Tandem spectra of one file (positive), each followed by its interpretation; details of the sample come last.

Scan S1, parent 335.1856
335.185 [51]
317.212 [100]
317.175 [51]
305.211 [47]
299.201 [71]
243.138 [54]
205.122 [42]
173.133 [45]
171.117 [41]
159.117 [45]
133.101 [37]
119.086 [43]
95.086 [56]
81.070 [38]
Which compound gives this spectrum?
The ion is C19H27O5+. Confidence 1.00. Elutes at 470 s.
Peak formulas, by exact mass: 81.070: C6H9+; 95.086: C7H11+; 119.086: C9H11+; 133.101: C10H13+; 159.117: C12H15+ loss of C7H12O5; 171.117: C13H15+ loss of C6H12O5; 173.133: C13H17+ loss of C6H10O5; 205.122: C13H17O2+ loss of C6H10O3; 243.138: C16H19O2+ loss of C3H8O3; 317.175: C19H25O4+ loss of H2O; 335.185: precursor

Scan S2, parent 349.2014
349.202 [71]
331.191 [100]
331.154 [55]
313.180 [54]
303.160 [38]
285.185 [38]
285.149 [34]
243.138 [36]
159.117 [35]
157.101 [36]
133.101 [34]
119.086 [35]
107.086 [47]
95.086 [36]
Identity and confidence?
Ion C20H29O5+, likely [M+H]+ of C20H28O5; structure open. Confidence 0.89. Elutes at 458 s.
Peak formulas, by exact mass: 95.086: C7H11+; 107.086: C8H11+; 119.086: C9H11+; 133.101: C10H13+; 157.101: C12H13+ loss of C8H16O5; 159.117: C12H15+ loss of C8H14O5; 243.138: C16H19O2+ loss of C4H10O3; 285.149: C18H21O3+ loss of C2H8O2; 285.185: C19H25O2+ loss of CH2O2 + H2O; 303.160: C18H23O4+ loss of C2H6O; 313.180: C20H25O3+ loss of 2 H2O; 331.191: C20H27O4+ loss of H2O; 349.202: precursor

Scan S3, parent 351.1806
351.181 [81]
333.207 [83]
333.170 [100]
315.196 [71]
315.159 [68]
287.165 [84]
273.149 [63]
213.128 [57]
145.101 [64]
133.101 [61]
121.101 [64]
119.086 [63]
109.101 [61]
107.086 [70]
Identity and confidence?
Ion C19H27O6+, likely [M+H]+ of C19H26O6; structure open. Confidence 0.85. Elutes at 464 s.
Peak formulas, by exact mass: 107.086: C8H11+; 109.101: C8H13+; 119.086: C9H11+; 121.101: C9H13+; 133.101: C10H13+; 145.101: C11H13+; 213.128: C15H17O+ loss of C4H10O5; 273.149: C17H21O3+ loss of C2H6O3; 287.165: C18H23O3+ loss of CH2O2 + H2O; 315.159: C19H23O4+ loss of 2 H2O; 333.170: C19H25O5+ loss of H2O; 351.181: precursor

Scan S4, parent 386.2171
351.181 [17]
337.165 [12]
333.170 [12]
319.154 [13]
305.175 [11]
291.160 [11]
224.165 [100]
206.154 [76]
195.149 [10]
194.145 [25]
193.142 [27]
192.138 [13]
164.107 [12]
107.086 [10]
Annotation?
Ion C19H32NO7+, likely [M+H]+ of C19H31NO7; structure open. A better scan would help confirm this. Confidence 0.84. Elutes at 482 s.
Peak formulas, by exact mass: 107.086: C8H11+; 164.107: C10H14NO+; 192.138: C12H18NO+ loss of C7H14O6; 206.154: C13H20NO+ loss of C6H12O6; 224.165: C13H22NO2+ loss of C6H10O5; 291.160: C17H23O4+ loss of C2H9NO3; 305.175: C18H25O4+ loss of CH7NO3; 319.154: C18H23O5+ loss of CH9NO2; 333.170: C19H25O5+ loss of 2 H2O + NH3; 337.165: C18H25O6+ loss of CH7NO; 351.181: C19H27O6+ loss of H2O + NH3

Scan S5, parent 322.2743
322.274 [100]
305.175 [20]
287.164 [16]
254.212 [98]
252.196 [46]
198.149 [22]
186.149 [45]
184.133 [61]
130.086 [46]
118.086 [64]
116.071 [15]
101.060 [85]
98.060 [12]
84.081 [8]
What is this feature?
Ion C20H36NO2+, likely [M+H]+ of C20H35NO2; structure open. Confidence 0.88. Elutes at 472 s.
Peak formulas, by exact mass: 84.081: C5H10N+; 98.060: C5H8NO+; 101.060: C5H9O2+; 116.071: C5H10NO2+; 118.086: C5H12NO2+; 130.086: C6H12NO2+ loss of C14H24; 184.133: C10H18NO2+ loss of C10H18; 186.149: C10H20NO2+ loss of C10H16; 198.149: C11H20NO2+ loss of C9H16; 252.196: C15H26NO2+ loss of C5H10; 254.212: C15H28NO2+ loss of C5H8; 322.274: precursor

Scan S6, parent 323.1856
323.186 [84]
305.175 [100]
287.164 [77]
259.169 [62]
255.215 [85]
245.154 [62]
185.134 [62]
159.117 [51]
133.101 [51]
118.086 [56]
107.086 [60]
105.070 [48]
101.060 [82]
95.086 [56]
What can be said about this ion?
Ion C18H27O5+, likely [M+H]+ of C18H26O5; structure open. Confidence 0.84. Elutes at 471 s.
Peak formulas, by exact mass: 95.086: C7H11+; 101.060: C5H9O2+; 105.070: C8H9+; 107.086: C8H11+; 133.101: C10H13+ loss of C8H14O5; 159.117: C12H15+ loss of C6H12O5; 245.154: C16H21O2+ loss of C2H6O3; 259.169: C17H23O2+ loss of CH2O2 + H2O; 287.164: C18H23O3+ loss of 2 H2O; 305.175: C18H25O4+ loss of H2O; 323.186: precursor

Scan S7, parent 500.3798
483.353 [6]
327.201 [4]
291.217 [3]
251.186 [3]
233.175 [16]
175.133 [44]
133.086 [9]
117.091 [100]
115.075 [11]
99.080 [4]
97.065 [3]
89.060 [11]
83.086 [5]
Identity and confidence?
[M+NH4]+ of C24H50O9, probably PPG (8), CC(O)COC(C)COC(C)COC(C)COC(C)COC(C)COC(C)COC(C)CO. Likely class: Organooxygen compounds. Confidence 0.74. Elutes at 471 s.
Peak formulas, by exact mass: 83.086: C6H11+; 89.060: C4H9O2+; 99.080: C6H11O+; 115.075: C6H11O2+; 117.091: C6H13O2+; 133.086: C6H13O3+; 175.133: C9H19O3+; 233.175: C12H25O4+; 327.201: C14H31O8+ loss of C10H23NO; 483.353: C24H51O9+ loss of NH3
Candidates for C24H50O9 [M+NH4]+, with the chance of each: PPG (8), CC(O)COC(C)COC(C)COC(C)COC(C)COC(C)COC(C)COC(C)CO 0.74; OCCCOCCCOCCCOCCCOCCCOCCCOCCCOCCCO 0.05; CC(O)COC(C)COC(C)COC(C)COCC(C)OCC(C)OCC(C)OCC(C)O 0.04; not listed 0.17

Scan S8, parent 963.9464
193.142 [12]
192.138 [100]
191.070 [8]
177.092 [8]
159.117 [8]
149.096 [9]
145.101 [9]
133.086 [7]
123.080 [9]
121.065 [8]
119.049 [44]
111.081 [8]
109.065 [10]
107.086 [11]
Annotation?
Low-mass fragments fit 159.117 C12H15+, 149.096 C10H13O+, 145.101 C11H13+, 133.086 C6H13O3+, 121.065 C8H9O+, 111.081 C7H11O+, 109.065 C7H9O+, 107.086 C8H11+. Elutes at 475 s.

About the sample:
Source given for the study: environmental samples
Mass spectrometer: Q Exactive
Study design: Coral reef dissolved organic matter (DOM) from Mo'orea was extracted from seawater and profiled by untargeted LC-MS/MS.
Setting: coral reef, Mo'orea
Method: Q Exactive LC-MS/MS, PPL extract
Material: seawater DOM (PPL extract)
Study: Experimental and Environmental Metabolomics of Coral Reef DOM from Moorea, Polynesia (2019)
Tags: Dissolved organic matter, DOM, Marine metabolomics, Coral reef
